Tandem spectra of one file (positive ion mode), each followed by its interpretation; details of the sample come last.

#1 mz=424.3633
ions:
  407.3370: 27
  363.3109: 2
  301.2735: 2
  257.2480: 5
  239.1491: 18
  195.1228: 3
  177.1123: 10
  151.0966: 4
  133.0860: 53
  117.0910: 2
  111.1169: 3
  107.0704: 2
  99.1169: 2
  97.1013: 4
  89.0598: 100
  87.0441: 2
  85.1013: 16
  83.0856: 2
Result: Likely Laureth-5, CCCCCCCCCCCCOCCOCCOCCOCCOCCO or a close isomer (C22H46O6, [M+NH4]+). Class: Organooxygen compounds. Observed at 10.6 min.
Peak assignments: 85.1013 = C6H13+; 239.1491 = C10H23O6+; 407.3370 = C22H47O6+ loss of NH3
Candidates for C22H46O6 [M+NH4]+, with the chance of each: Laureth-5, CCCCCCCCCCCCOCCOCCOCCOCCOCCO 0.82; something else 0.18

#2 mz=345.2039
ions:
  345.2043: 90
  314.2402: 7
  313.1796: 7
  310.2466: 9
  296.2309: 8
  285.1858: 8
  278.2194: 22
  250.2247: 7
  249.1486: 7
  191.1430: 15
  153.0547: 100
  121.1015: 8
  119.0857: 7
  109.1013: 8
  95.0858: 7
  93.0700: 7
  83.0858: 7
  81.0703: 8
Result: Ion formula probably C19H30NaO4+. Observed at 10.6 min.
Peak assignments: 81.0703 = C6H9+; 83.0858 = C6H11+; 93.0700 = C7H9+; 95.0858 = C7H11+; 109.1013 = C8H13+; 119.0857 = C9H11+; 121.1015 = C9H13+; 153.0547 = C8H9O3+; 191.1430 = C13H19O+; 249.1486 = C15H21O3+ loss of C4H9NaO; 285.1858 = C19H25O2+ loss of H5NaO2; 345.2043 = precursor

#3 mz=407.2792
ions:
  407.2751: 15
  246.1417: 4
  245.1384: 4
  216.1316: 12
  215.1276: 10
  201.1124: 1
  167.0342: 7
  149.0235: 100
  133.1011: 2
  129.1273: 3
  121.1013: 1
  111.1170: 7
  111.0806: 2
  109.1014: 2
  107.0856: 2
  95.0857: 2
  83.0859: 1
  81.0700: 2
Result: Ion formula probably C24H39O5+. Observed at 10.8 min.
Peak assignments: 111.1170 = C8H15+; 149.0235 = C8H5O3+; 167.0342 = C8H7O4+; 215.1276 = C11H19O4+; 407.2751 = precursor

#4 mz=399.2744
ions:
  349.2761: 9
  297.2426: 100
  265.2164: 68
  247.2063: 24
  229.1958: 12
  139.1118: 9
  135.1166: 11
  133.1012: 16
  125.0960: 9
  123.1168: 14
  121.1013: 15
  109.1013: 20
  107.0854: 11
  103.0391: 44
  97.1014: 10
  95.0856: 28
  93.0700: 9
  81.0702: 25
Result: Likely formula C22H38O6 ([M+H]+, ion C22H39O6+). Observed at 10.7 min.
Peak assignments: 81.0702 = C6H9+; 93.0700 = C7H9+; 95.0856 = C7H11+; 97.1014 = C7H13+; 103.0391 = C4H7O3+; 107.0854 = C8H11+; 109.1013 = C8H13+; 121.1013 = C9H13+; 123.1168 = C9H15+; 125.0960 = C8H13O+; 133.1012 = C10H13+; 135.1166 = C10H15+; 139.1118 = C9H15O+; 247.2063 = C17H27O+; 265.2164 = C17H29O2+; 297.2426 = C18H33O3+

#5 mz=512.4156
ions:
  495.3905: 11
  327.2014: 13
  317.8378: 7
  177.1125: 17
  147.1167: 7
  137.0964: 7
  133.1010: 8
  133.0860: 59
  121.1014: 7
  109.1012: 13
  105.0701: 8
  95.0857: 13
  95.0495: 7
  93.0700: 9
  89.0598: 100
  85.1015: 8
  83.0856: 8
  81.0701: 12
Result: Tentatively Dodecylheptaglycol, CCCCCCCCCCCCOCCOCCOCCOCCOCCOCCOCCO or a related isomer (C26H54O8, [M+NH4]+). Class: Organooxygen compounds. Observed at 10.5 min.
Peak assignments: 81.0701 = C6H9+; 83.0856 = C6H11+; 85.1015 = C6H13+; 89.0598 = C4H9O2+; 93.0700 = C7H9+; 95.0495 = C6H7O+; 95.0857 = C7H11+; 105.0701 = C8H9+; 109.1012 = C8H13+; 121.1014 = C9H13+; 133.0860 = C6H13O3+; 133.1010 = C10H13+; 137.0964 = C9H13O+; 147.1167 = C11H15+; 177.1125 = C8H17O4+; 327.2014 = C14H31O8+; 495.3905 = C26H55O8+ loss of NH3
Candidates for C26H54O8 [M+NH4]+, with the chance of each: Dodecylheptaglycol, CCCCCCCCCCCCOCCOCCOCCOCCOCCOCCOCCO 0.22; something else 0.78

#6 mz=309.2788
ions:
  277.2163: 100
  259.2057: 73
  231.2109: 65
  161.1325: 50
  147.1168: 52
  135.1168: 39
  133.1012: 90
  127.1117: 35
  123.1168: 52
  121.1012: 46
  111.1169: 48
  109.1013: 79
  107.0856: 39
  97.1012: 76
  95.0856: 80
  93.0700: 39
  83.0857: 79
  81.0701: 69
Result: Composition C20H37O2+; not identified further. Observed at 11.0 min.
Peak assignments: 81.0701 = C6H9+; 83.0857 = C6H11+; 93.0700 = C7H9+; 95.0856 = C7H11+; 97.1012 = C7H13+; 107.0856 = C8H11+; 109.1013 = C8H13+; 111.1169 = C8H15+; 121.1012 = C9H13+; 123.1168 = C9H15+; 127.1117 = C8H15O+; 133.1012 = C10H13+; 135.1168 = C10H15+; 147.1168 = C11H15+; 161.1325 = C12H17+; 231.2109 = C17H27+ loss of C3H10O2

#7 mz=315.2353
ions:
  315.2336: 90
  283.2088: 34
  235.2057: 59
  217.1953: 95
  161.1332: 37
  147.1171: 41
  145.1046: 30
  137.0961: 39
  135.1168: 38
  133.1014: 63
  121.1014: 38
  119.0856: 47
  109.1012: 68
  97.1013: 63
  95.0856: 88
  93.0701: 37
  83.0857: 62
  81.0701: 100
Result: Precursor loses CH4O to 283.2088. Ranked ion formulas (unconfirmed): C18H35O2S+ (score 0.87, explains 96%). Under C18H35O2S+: fragment formulas: 283.2088 C17H31OS+, 235.2057 C16H27O+, 217.1953 C16H25+, 161.1332 C12H17+, 147.1171 C11H15+, 145.1046 C8H17S+, 137.0961 C9H13O+, 135.1168 C10H15+, 133.1014 C10H13+, 121.1014 C9H13+, 119.0856 C9H11+, 109.1012 C8H13+, 97.1013 C7H13+, 95.0856 C7H11+, 93.0701 C7H9+, 83.0857 C6H11+, 81.0701 C6H9+. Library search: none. Observed at 10.8 min.

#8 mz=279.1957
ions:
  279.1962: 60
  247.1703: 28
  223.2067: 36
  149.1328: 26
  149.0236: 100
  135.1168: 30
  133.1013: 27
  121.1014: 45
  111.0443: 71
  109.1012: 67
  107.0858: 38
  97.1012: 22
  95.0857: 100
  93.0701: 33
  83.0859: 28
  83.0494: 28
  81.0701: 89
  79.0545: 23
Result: Composition C17H27O3+; not identified further. Observed at 10.5 min.
Peak assignments: 79.0545 = C6H7+; 81.0701 = C6H9+; 83.0494 = C5H7O+; 83.0859 = C6H11+; 93.0701 = C7H9+; 95.0857 = C7H11+; 97.1012 = C7H13+; 107.0858 = C8H11+; 109.1012 = C8H13+; 111.0443 = C6H7O2+; 121.1014 = C9H13+; 133.1013 = C10H13+; 135.1168 = C10H15+; 149.1328 = C11H17+; 223.2067 = C15H27O+ loss of C2O2; 247.1703 = C16H23O2+ loss of CH4O; 279.1962 = precursor

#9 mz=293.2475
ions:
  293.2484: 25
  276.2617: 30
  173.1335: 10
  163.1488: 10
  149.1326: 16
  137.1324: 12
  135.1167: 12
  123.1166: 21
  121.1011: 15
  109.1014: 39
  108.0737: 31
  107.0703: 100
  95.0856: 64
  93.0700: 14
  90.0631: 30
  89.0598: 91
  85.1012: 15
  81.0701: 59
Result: Likely formula C19H32O2 ([M+H]+, ion C19H33O2+). Observed at 10.6 min.
Peak assignments: 81.0701 = C6H9+; 85.1012 = C6H13+; 93.0700 = C7H9+; 95.0856 = C7H11+; 109.1014 = C8H13+; 121.1011 = C9H13+; 123.1166 = C9H15+; 135.1167 = C10H15+; 137.1324 = C10H17+; 149.1326 = C11H17+; 163.1488 = C12H19+; 293.2484 = precursor

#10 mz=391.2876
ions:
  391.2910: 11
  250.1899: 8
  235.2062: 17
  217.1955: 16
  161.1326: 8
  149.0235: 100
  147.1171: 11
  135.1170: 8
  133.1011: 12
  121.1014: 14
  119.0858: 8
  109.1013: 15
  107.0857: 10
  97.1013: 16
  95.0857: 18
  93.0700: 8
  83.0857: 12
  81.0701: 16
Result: Ion formula probably C20H40NO6+. What was isolated is the M+1 isotope of that ion. Observed at 10.4 min.

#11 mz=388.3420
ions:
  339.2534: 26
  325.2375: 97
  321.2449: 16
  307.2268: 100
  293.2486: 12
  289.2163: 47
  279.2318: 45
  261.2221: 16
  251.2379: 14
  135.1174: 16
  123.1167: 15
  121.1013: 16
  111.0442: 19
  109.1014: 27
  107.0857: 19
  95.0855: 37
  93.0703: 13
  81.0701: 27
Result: Fragments with one fitting formula: 135.1174 C10H15+, 123.1167 C9H15+, 121.1013 C9H13+, 111.0442 C6H7O2+, 109.1014 C8H13+, 107.0857 C8H11+, 95.0855 C7H11+, 93.0703 C7H9+, 81.0701 C6H9+. No formula scored well. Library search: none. Observed at 10.9 min.

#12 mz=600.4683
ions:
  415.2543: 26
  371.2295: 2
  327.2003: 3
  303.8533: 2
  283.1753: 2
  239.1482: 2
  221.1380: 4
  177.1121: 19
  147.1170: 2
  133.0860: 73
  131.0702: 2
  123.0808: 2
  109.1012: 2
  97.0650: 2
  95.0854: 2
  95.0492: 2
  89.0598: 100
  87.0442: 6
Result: Likely Polidocanol, CCCCCCCCCCCCOCCOCCOCCOCCOCCOCCOCCOCCOCCO or a close isomer (C30H62O10, [M+NH4]+). Class: Organooxygen compounds. Observed at 10.4 min.
Peak assignments: 87.0442 = C4H7O2+; 89.0598 = C4H9O2+; 133.0860 = C6H13O3+; 177.1121 = C8H17O4+; 415.2543 = C18H39O10+
Candidates for C30H62O10 [M+NH4]+, with the chance of each: Polidocanol, CCCCCCCCCCCCOCCOCCOCCOCCOCCOCCOCCOCCOCCO 0.70; something else 0.30

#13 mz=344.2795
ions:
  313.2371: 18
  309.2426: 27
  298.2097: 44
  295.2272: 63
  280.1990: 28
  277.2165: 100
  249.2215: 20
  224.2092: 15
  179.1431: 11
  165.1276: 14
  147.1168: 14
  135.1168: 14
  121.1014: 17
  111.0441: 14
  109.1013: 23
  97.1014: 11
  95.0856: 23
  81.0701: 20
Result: Tentatively methyl 7,12-dioxooctadecanoate, CCCCCCC(=O)CCCCC(=O)CCCCCC(=O)OC or a related isomer (C19H34O4, [M+NH4]+). Class: Fatty Acyls. Observed at 10.4 min.
Peak assignments: 81.0701 = C6H9+; 95.0856 = C7H11+; 97.1014 = C7H13+; 109.1013 = C8H13+; 111.0441 = C6H7O2+; 121.1014 = C9H13+; 135.1168 = C10H15+; 147.1168 = C11H15+; 165.1276 = C11H17O+; 179.1431 = C12H19O+; 249.2215 = C17H29O+ loss of C2H9NO3; 277.2165 = C18H29O2+ loss of CH9NO2; 295.2272 = C18H31O3+ loss of CH7NO; 309.2426 = C19H33O3+ loss of H2O + NH3; 313.2371 = C18H33O4+ loss of CH5N

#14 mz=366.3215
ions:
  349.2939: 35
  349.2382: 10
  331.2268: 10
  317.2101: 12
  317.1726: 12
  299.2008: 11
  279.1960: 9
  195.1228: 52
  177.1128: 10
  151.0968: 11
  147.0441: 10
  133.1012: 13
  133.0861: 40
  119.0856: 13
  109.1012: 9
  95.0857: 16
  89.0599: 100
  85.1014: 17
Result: Likely formula C19H40O5 ([M+NH4]+, ion C19H44NO5+). Class: Organooxygen compounds. Observed at 10.3 min.
Peak assignments: 85.1014 = C6H13+; 95.0857 = C7H11+; 109.1012 = C8H13+; 119.0856 = C9H11+; 133.1012 = C10H13+; 151.0968 = C6H15O4+; 195.1228 = C8H19O5+
Candidates for C19H40O5 [M+NH4]+, with the chance of each: 2-[2-[2-(2-undecoxyethoxy)ethoxy]ethoxy]ethanol, CCCCCCCCCCCOCCOCCOCCOCCO 0.25; something else 0.75

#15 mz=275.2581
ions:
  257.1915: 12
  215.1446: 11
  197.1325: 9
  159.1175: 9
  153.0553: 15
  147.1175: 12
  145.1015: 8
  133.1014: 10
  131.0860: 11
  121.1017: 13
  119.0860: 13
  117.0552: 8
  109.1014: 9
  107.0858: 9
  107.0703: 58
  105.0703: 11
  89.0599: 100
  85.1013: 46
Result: Tentatively 2-(2-dodecoxyethoxy)ethanol, CCCCCCCCCCCCOCCOCCO or a related isomer (C16H34O3, [M+H]+). Observed at 10.7 min.
Peak assignments: 85.1013 = C6H13+; 107.0703 = C4H11O3+; 107.0858 = C8H11+; 109.1014 = C8H13+; 121.1017 = C9H13+
Candidates for C16H34O3 [M+H]+, with the chance of each: 2-(2-dodecoxyethoxy)ethanol, CCCCCCCCCCCCOCCOCCO 0.60; something else 0.40

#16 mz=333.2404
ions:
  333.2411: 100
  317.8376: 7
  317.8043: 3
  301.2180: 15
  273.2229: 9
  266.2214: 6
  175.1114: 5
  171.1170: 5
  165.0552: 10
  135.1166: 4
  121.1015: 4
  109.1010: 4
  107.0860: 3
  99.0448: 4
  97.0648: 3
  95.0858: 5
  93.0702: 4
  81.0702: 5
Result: Composition C19H34NaO3+; not identified further. Another ion of the same compound would help confirm this. Observed at 11.0 min.
Peak assignments: 81.0702 = C6H9+; 93.0702 = C7H9+; 95.0858 = C7H11+; 97.0648 = C6H9O+; 99.0448 = C5H7O2+; 107.0860 = C8H11+; 109.1010 = C8H13+; 121.1015 = C9H13+; 135.1166 = C10H15+; 171.1170 = C13H15+; 175.1114 = C12H15O+; 333.2411 = precursor

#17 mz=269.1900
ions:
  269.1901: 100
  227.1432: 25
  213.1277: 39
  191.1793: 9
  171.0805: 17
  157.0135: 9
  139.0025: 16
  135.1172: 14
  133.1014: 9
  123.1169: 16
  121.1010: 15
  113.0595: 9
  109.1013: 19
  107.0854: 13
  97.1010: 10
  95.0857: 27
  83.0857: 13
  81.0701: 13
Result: Ion formula probably C19H25O+. Observed at 10.6 min.
Peak assignments: 81.0701 = C6H9+; 83.0857 = C6H11+; 95.0857 = C7H11+; 97.1010 = C7H13+; 107.0854 = C8H11+; 109.1013 = C8H13+; 121.1010 = C9H13+; 123.1169 = C9H15+; 133.1014 = C10H13+; 135.1172 = C10H15+; 171.0805 = C12H11O+ loss of C7H14; 213.1277 = C15H17O+ loss of C4H8; 227.1432 = C16H19O+ loss of C3H6; 269.1901 = precursor

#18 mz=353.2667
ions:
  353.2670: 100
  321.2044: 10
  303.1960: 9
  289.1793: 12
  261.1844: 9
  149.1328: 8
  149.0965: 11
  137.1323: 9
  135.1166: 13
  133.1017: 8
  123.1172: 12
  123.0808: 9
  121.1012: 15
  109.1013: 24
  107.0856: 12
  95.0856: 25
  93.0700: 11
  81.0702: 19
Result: Fragments with one fitting formula: 149.1328 C11H17+, 149.0965 C10H13O+, 137.1323 C10H17+, 135.1166 C10H15+, 133.1017 C10H13+, 123.1172 C9H15+, 123.0808 C8H11O+, 121.1012 C9H13+, 109.1013 C8H13+, 107.0856 C8H11+, 95.0856 C7H11+, 93.0700 C7H9+, 81.0702 C6H9+. No formula scored well. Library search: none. Observed at 10.2 min.

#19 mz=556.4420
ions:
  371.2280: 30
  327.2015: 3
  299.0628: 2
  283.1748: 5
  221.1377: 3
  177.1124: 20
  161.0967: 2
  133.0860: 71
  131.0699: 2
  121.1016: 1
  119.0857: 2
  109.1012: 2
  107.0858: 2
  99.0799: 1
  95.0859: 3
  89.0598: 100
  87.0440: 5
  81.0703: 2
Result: Tentatively Octaethylene glycol monododecyl ether, CCCCCCCCCCCCOCCOCCOCCOCCOCCOCCOCCOCCO or a related isomer (C28H58O9, [M+NH4]+). Observed at 10.4 min.
Peak assignments: 87.0440 = C4H7O2+; 89.0598 = C4H9O2+; 133.0860 = C6H13O3+; 177.1124 = C8H17O4+; 283.1748 = C12H27O7+; 371.2280 = C16H35O9+
Candidates for C28H58O9 [M+NH4]+, with the chance of each: Octaethylene glycol monododecyl ether, CCCCCCCCCCCCOCCOCCOCCOCCOCCOCCOCCOCCO 0.62; something else 0.38

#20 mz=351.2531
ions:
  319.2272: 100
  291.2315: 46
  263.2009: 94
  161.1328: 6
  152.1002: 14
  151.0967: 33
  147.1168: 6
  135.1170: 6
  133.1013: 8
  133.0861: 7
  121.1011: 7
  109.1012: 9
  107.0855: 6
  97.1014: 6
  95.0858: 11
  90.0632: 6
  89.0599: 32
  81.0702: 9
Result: Likely formula C21H34O4 ([M+H]+, ion C21H35O4+). Observed at 10.8 min.
Peak assignments: 81.0702 = C6H9+; 95.0858 = C7H11+; 97.1014 = C7H13+; 107.0855 = C8H11+; 109.1012 = C8H13+; 121.1011 = C9H13+; 133.1013 = C10H13+; 135.1170 = C10H15+; 147.1168 = C11H15+; 151.0967 = C6H15O4+; 161.1328 = C12H17+; 263.2009 = C17H27O2+ loss of C4H8O2; 291.2315 = C19H31O2+ loss of C2H4O2; 319.2272 = C20H31O3+ loss of CH4O

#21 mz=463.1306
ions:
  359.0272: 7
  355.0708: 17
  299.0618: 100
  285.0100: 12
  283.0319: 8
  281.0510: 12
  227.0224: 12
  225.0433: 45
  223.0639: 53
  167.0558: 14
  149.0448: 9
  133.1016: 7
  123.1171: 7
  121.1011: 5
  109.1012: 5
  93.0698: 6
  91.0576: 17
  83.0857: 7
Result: Fragments with one fitting formula: 149.0448 C5H9O5+, 133.1016 C10H13+, 123.1171 C9H15+, 121.1011 C9H13+, 109.1012 C8H13+, 93.0698 C7H9+, 83.0857 C6H11+. No formula scored well. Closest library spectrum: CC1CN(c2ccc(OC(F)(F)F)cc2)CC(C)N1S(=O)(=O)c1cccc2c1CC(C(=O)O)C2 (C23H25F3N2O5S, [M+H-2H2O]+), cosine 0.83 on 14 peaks; too weak to name it. Observed at 10.7 min.

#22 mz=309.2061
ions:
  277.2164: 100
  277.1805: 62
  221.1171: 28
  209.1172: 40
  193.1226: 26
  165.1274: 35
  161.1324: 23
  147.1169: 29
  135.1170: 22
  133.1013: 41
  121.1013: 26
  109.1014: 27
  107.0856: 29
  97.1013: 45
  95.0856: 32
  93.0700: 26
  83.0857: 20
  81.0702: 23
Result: Composition C18H29O4+; not identified further. Observed at 10.2 min.
Peak assignments: 81.0702 = C6H9+; 83.0857 = C6H11+; 93.0700 = C7H9+; 95.0856 = C7H11+; 97.1013 = C7H13+; 107.0856 = C8H11+; 109.1014 = C8H13+; 121.1013 = C9H13+; 133.1013 = C10H13+; 135.1170 = C10H15+; 147.1169 = C11H15+; 161.1324 = C12H17+; 165.1274 = C11H17O+; 193.1226 = C12H17O2+; 209.1172 = C12H17O3+; 221.1171 = C13H17O3+ loss of C5H12O; 277.1805 = C17H25O3+ loss of CH4O

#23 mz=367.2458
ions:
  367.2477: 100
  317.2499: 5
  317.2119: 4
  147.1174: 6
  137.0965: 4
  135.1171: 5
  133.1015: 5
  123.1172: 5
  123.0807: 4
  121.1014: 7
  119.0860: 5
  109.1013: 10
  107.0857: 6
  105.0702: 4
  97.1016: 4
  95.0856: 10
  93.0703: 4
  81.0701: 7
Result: Ion formula probably C19H36NaO5+. Another ion of the same compound would help confirm this. Observed at 10.4 min.
Peak assignments: 81.0701 = C6H9+; 93.0703 = C7H9+; 95.0856 = C7H11+; 97.1016 = C7H13+; 105.0702 = C8H9+; 107.0857 = C8H11+; 109.1013 = C8H13+; 119.0860 = C9H11+; 121.1014 = C9H13+; 123.0807 = C8H11O+; 123.1172 = C9H15+; 133.1015 = C10H13+; 135.1171 = C10H15+; 137.0965 = C9H13O+; 147.1174 = C11H15+; 367.2477 = precursor

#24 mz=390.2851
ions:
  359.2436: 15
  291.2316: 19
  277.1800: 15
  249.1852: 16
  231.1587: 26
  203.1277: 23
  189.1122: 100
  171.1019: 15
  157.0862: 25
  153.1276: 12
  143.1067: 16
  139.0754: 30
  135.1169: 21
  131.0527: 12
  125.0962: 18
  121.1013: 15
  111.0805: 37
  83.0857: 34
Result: Likely formula C20H36O6 ([M+NH4]+, ion C20H40NO6+). Observed at 10.5 min.
Peak assignments: 83.0857 = C6H11+; 111.0805 = C7H11O+; 121.1013 = C9H13+; 125.0962 = C8H13O+; 135.1169 = C10H15+; 139.0754 = C8H11O2+; 143.1067 = C8H15O2+; 153.1276 = C10H17O+; 157.0862 = C8H13O3+; 171.1019 = C9H15O3+; 189.1122 = C9H17O4+; 203.1277 = C10H19O4+; 231.1587 = C12H23O4+; 277.1800 = C17H25O3+; 291.2316 = C19H31O2+ loss of CH9NO4; 359.2436 = C19H35O6+ loss of CH5N

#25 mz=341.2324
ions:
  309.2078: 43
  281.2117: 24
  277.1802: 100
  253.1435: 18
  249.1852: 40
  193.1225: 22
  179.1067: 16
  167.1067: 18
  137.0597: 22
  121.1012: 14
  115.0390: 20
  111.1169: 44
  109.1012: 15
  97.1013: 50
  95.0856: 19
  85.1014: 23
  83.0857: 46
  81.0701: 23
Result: Likely formula C19H32O5 ([M+H]+, ion C19H33O5+). Observed at 10.3 min.
Peak assignments: 81.0701 = C6H9+; 83.0857 = C6H11+; 85.1014 = C6H13+; 95.0856 = C7H11+; 97.1013 = C7H13+; 109.1012 = C8H13+; 111.1169 = C8H15+; 115.0390 = C5H7O3+; 121.1012 = C9H13+; 137.0597 = C8H9O2+; 167.1067 = C10H15O2+; 179.1067 = C11H15O2+; 193.1225 = C12H17O2+; 249.1852 = C16H25O2+ loss of C3H8O3; 253.1435 = C14H21O4+ loss of C5H12O; 277.1802 = C17H25O3+ loss of C2H8O2; 281.2117 = C17H29O3+ loss of C2H4O2

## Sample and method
Source given for the study: environmental samples
Extract: PPL solid-phase extraction
Method: laboratory 1
Material: algae extract 15% in marine DOM
Dataset: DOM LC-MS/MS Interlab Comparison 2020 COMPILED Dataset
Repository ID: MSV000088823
